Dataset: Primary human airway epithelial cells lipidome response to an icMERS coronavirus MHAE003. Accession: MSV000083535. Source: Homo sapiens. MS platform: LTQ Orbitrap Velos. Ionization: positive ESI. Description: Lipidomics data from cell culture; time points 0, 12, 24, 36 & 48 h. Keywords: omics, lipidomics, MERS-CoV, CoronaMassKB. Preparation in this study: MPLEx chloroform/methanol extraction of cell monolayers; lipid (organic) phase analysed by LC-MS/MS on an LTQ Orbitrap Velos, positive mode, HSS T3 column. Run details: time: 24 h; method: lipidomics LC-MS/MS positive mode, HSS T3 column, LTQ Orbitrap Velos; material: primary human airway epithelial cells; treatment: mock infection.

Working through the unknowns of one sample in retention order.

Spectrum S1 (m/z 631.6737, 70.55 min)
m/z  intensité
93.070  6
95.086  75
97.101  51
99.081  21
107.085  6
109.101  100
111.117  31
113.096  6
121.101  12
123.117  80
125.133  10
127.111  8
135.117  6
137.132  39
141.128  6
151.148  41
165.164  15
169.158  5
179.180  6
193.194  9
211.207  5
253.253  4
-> Tentative composition C44H87O+. Estimated probability 0.59.
Annotated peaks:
m/z 253.253 C17H33O+
m/z 211.207 C14H27O+
m/z 193.194 C14H25+
m/z 179.180 C13H23+
m/z 169.158 C11H21O+
m/z 165.164 C12H21+
m/z 151.148 C11H19+
m/z 141.128 C9H17O+
m/z 137.132 C10H17+
m/z 135.117 C10H15+
m/z 127.111 C8H15O+
m/z 125.133 C9H17+
m/z 123.117 C9H15+
m/z 121.101 C9H13+
m/z 113.096 C7H13O+
m/z 111.117 C8H15+
m/z 109.101 C8H13+
m/z 107.085 C8H11+
m/z 99.081 C6H11O+
m/z 97.101 C7H13+
m/z 95.086 C7H11+
m/z 93.070 C7H9+

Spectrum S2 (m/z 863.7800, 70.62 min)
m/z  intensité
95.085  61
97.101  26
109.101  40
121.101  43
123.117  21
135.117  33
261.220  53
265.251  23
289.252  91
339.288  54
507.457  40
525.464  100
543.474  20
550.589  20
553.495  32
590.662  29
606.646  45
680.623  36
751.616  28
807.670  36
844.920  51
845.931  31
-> Tentative composition C53H103N2O6+. This ion alone may not settle the call. Estimated probability 0.62.
Annotated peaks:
m/z 680.623 C42H82NO5+
m/z 590.662 C41H84N+
m/z 553.495 C33H65N2O4+
m/z 550.589 C37H76NO+
m/z 543.474 C31H63N2O5+
m/z 525.464 C31H61N2O4+
m/z 339.288 C21H39O3+
m/z 289.252 C20H33O+
m/z 265.251 C18H33O+
m/z 261.220 C18H29O+
m/z 135.117 C10H15+
m/z 123.117 C9H15+
m/z 121.101 C9H13+
m/z 109.101 C8H13+
m/z 97.101 C7H13+
m/z 95.085 C7H11+

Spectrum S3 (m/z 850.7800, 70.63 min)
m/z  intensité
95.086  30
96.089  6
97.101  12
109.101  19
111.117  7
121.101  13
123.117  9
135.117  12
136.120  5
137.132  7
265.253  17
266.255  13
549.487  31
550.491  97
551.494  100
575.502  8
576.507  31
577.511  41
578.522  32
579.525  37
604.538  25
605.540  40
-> Tentative composition C53H102NO6+. The selected precursor is its M+2 isotope peak. Estimated probability 0.61.

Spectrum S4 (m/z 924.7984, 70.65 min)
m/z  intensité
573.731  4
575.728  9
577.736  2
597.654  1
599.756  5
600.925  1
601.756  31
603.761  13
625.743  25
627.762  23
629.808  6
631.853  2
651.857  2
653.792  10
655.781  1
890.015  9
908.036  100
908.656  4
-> Tentative composition C59H106NO6+. This scan alone may not settle the call.

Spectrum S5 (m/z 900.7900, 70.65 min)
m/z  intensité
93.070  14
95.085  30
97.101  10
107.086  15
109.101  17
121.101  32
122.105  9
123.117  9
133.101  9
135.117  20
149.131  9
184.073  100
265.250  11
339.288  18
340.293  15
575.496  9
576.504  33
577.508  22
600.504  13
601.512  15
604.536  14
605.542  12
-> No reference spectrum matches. Formula: undetermined. Small ions: 135.117 C10H15+, 133.101 C10H13+, 123.117 C9H15+, 121.101 C9H13+, 109.101 C8H13+, 107.086 C8H11+, 97.101 C7H13+, 95.085 C7H11+, 93.070 C7H9+.

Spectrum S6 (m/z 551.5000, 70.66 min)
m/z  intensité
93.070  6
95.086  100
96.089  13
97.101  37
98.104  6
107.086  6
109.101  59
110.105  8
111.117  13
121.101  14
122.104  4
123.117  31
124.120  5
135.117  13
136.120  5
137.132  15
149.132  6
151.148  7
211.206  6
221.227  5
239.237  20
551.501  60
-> Tentative composition C35H67O4+. This scan alone may not settle the call. Estimated probability 0.78.
Annotated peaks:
m/z 551.501 C35H67O4+ precursor
m/z 239.237 C16H31O+
m/z 221.227 C16H29+
m/z 211.206 C14H27O+
m/z 151.148 C11H19+
m/z 149.132 C11H17+
m/z 137.132 C10H17+
m/z 135.117 C10H15+
m/z 123.117 C9H15+
m/z 121.101 C9H13+
m/z 111.117 C8H15+
m/z 109.101 C8H13+
m/z 107.086 C8H11+
m/z 97.101 C7H13+
m/z 95.086 C7H11+
m/z 93.070 C7H9+

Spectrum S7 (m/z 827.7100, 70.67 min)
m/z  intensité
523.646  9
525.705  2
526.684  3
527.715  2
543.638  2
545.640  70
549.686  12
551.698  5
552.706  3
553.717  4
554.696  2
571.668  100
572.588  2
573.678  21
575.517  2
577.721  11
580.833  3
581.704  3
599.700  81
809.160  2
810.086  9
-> Ion formula C51H96NaO6+; adduct and structure open. This scan alone may not settle the call.

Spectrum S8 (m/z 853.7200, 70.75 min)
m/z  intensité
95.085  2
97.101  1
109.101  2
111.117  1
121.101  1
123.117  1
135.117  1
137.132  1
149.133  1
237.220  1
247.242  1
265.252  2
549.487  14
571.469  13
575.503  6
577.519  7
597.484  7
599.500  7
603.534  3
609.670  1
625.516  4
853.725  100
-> Tentative composition C53H98NaO6+.
Annotated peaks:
m/z 853.725 C53H98NaO6+ precursor
m/z 625.516 C39H70NaO4+
m/z 597.484 C37H66NaO4+
m/z 247.242 C18H31+
m/z 149.133 C11H17+
m/z 137.132 C10H17+
m/z 135.117 C10H15+
m/z 123.117 C9H15+
m/z 121.101 C9H13+
m/z 111.117 C8H15+
m/z 109.101 C8H13+
m/z 97.101 C7H13+
m/z 95.085 C7H11+

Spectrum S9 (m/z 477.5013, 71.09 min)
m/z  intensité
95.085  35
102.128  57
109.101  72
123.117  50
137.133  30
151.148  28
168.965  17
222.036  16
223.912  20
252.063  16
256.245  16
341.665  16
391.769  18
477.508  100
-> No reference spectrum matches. Formula: undetermined. Small ions: 151.148 C11H19+, 137.133 C10H17+, 123.117 C9H15+, 109.101 C8H13+, 102.128 C6H16N+, 95.085 C7H11+.

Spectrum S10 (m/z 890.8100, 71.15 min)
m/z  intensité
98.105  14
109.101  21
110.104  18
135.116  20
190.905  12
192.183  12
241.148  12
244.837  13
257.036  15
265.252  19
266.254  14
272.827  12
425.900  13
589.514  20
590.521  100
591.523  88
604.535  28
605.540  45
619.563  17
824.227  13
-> Tentative composition C56H106NO6+. The selected precursor is its M+2 isotope peak.

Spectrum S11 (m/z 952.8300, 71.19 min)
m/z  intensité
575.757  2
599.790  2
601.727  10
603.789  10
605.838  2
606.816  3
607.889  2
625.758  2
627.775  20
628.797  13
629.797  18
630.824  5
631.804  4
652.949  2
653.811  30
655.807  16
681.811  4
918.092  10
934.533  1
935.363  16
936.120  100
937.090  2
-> Tentative composition C61H110NO6+. Much of the strong signal is not assigned to this ion.

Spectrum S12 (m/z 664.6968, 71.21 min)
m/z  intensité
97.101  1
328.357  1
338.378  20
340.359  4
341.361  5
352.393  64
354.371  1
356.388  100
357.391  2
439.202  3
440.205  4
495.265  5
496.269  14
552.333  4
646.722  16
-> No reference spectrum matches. Ranked ion formulas (unconfirmed): C44H90NO2+ (score 0.86, explains 59%). Under C44H90NO2+: peaks explained: 356.388 C23H50NO+, 352.393 C24H50N+, 338.378 C23H48N+.

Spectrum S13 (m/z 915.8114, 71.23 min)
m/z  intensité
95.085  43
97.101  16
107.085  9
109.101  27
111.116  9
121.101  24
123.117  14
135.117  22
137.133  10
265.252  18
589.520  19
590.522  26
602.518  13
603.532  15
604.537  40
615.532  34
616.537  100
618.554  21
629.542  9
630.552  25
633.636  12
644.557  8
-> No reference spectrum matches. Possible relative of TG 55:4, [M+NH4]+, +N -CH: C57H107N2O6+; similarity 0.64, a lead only. Formula: undetermined. Small ions: 137.133 C10H17+, 135.117 C10H15+, 123.117 C9H15+, 121.101 C9H13+, 111.116 C8H15+, 109.101 C8H13+, 107.085 C8H11+, 97.101 C7H13+, 95.085 C7H11+.

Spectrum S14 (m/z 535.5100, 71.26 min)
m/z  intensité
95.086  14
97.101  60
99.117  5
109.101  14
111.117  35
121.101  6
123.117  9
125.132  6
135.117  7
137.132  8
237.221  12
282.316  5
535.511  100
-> Tentative composition C35H67O3+. Estimated probability 0.58.
Annotated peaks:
m/z 535.511 C35H67O3+ precursor
m/z 237.221 C16H29O+
m/z 137.132 C10H17+
m/z 135.117 C10H15+
m/z 125.132 C9H17+
m/z 123.117 C9H15+
m/z 121.101 C9H13+
m/z 111.117 C8H15+
m/z 109.101 C8H13+
m/z 99.117 C7H15+
m/z 97.101 C7H13+
m/z 95.086 C7H11+

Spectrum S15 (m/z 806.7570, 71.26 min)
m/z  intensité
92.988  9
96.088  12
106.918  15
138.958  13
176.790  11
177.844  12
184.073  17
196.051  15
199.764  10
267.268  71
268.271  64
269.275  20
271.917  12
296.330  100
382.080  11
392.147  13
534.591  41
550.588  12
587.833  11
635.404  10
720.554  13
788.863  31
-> Tentative composition C51H100NO5+. This scan alone may not settle the call.

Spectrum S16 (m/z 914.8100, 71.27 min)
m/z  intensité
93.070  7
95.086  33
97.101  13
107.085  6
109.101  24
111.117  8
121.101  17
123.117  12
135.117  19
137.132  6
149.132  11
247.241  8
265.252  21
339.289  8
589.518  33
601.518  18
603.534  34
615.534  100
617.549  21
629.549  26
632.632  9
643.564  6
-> Tentative composition C58H108NO6+.
Annotated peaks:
m/z 643.564 C42H75O4+
m/z 632.632 C42H82NO2+
m/z 629.549 C41H73O4+
m/z 617.549 C40H73O4+
m/z 615.534 C40H71O4+
m/z 603.534 C39H71O4+
m/z 601.518 C39H69O4+
m/z 589.518 C38H69O4+
m/z 339.289 C21H39O3+
m/z 265.252 C18H33O+
m/z 247.241 C18H31+
m/z 149.132 C11H17+
m/z 137.132 C10H17+
m/z 135.117 C10H15+
m/z 123.117 C9H15+
m/z 121.101 C9H13+
m/z 111.117 C8H15+
m/z 109.101 C8H13+
m/z 107.085 C8H11+
m/z 97.101 C7H13+
m/z 95.086 C7H11+
m/z 93.070 C7H9+

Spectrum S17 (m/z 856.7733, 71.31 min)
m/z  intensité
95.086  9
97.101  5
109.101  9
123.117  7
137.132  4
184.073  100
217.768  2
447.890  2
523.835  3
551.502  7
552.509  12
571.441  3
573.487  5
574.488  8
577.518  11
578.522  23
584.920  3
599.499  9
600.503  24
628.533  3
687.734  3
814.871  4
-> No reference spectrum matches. Formula: undetermined. Small ions: 123.117 C9H15+, 109.101 C8H13+, 97.101 C7H13+, 95.086 C7H11+.

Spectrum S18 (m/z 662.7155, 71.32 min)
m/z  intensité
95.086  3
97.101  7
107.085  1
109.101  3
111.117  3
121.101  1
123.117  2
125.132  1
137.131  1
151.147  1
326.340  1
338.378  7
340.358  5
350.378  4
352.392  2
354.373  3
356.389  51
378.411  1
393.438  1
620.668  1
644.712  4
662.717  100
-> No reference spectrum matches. Ranked ion formulas (unconfirmed): C45H92NO+ (score 0.50, explains 89%). Small ions: 111.117 C8H15+, 109.101 C8H13+, 97.101 C7H13+, 95.086 C7H11+.

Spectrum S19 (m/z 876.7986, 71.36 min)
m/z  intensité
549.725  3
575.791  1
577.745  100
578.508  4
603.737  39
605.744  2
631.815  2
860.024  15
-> Tentative composition C55H106NO6+.

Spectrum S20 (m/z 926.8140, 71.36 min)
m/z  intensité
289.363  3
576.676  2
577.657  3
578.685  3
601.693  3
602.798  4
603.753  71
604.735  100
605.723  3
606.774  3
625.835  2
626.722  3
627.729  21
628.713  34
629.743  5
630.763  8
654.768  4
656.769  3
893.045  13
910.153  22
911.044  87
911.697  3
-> Tentative composition C59H108NO6+.

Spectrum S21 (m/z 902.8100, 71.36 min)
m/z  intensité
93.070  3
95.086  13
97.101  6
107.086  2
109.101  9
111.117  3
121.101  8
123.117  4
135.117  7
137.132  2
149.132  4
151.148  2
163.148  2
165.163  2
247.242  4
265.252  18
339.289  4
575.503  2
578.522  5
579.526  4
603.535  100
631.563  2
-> Ion C57H108NO6+, likely [M+NH4]+ of C57H104O6; structure open. This scan alone may not settle the call. Estimated probability 0.76.
Annotated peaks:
m/z 603.535 C39H71O4+
m/z 339.289 C21H39O3+
m/z 265.252 C18H33O+
m/z 247.242 C18H31+
m/z 135.117 C10H15+
m/z 123.117 C9H15+
m/z 121.101 C9H13+
m/z 109.101 C8H13+
m/z 97.101 C7H13+
m/z 95.086 C7H11+

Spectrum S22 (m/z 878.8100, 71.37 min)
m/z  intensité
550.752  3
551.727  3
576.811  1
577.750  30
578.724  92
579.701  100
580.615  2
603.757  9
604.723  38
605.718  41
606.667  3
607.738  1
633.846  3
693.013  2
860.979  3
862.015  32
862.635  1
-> Tentative composition C55H106NO6+. The selected precursor is its M+2 isotope peak.
